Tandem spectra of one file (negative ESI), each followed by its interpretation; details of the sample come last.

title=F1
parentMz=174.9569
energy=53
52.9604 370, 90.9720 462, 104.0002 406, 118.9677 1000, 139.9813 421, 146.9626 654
Reads as inorganic or metal-containing ion. A better scan would help confirm this. tR 19.5 min.

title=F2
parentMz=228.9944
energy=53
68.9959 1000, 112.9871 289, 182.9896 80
Best ion formula, uncertain: C4H3F6O4-. tR 19.5 min.
Fragment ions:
  182.9896: C3HF6O2- (loss of CH2O2)
  68.9959: CF3-

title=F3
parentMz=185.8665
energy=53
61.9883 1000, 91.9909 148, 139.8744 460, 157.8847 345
Reads as inorganic or metal-containing ion. A better scan would help confirm this. tR 19.5 min.

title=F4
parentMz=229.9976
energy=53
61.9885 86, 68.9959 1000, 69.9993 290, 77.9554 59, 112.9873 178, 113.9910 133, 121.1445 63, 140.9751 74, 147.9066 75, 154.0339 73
Best ion formula, uncertain: C4H3F6O4-. The selected precursor is its M+1 isotope peak. tR 19.6 min.

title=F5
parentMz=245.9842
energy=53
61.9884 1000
Candidate ion formulas, none certain: C4H9NO7PS- (62% of fragment height). tR 19.6 min.

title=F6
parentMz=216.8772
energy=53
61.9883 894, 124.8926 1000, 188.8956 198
Reads as inorganic or metal-containing ion. tR 19.6 min.

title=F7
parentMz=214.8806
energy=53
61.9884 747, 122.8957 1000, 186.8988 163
Reads as inorganic or metal-containing ion. tR 19.7 min.

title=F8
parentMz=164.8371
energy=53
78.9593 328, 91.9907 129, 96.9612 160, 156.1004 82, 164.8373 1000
Reads as inorganic or metal-containing ion. A better scan would help confirm this. tR 19.7 min.

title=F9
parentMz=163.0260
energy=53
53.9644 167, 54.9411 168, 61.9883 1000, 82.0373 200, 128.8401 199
Best ion formula, uncertain: C6H3N4O2-. The spectrum may be mixed. tR 19.7 min.

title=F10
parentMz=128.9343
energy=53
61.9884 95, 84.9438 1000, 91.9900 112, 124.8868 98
Reads as inorganic or metal-containing ion. A better scan would help confirm this. tR 19.7 min.

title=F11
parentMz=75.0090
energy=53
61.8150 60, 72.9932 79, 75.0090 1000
Ion formula C2H3O3-; adduct and structure open. May be an in-source fragment. tR 19.7 min.

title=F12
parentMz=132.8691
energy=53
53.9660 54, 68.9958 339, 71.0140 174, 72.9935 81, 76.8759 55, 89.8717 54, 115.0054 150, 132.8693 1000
Unknown. tR 19.8 min.

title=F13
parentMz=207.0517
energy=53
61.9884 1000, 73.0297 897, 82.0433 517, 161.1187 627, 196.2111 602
Best ion formula, uncertain: C7H11O7-. A better scan would help confirm this. Some main peaks are unassigned, so the spectrum may be mixed. tR 19.8 min.

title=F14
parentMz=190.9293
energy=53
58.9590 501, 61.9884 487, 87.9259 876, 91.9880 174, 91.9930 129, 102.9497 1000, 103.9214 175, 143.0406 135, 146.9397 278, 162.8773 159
Reads as inorganic or metal-containing ion. tR 19.8 min.

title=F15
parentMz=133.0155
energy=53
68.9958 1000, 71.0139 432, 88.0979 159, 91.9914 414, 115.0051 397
Mass differences fit H2O to 115.0051. Small ions: 71.0139 C3H3O2-. The spectrum may be mixed. tR 19.8 min.

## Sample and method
Acquired on: Thermo Q Exactive Orbitrap
Study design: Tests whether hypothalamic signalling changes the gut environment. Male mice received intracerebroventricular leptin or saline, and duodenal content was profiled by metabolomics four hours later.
Run type: pooled QC
Run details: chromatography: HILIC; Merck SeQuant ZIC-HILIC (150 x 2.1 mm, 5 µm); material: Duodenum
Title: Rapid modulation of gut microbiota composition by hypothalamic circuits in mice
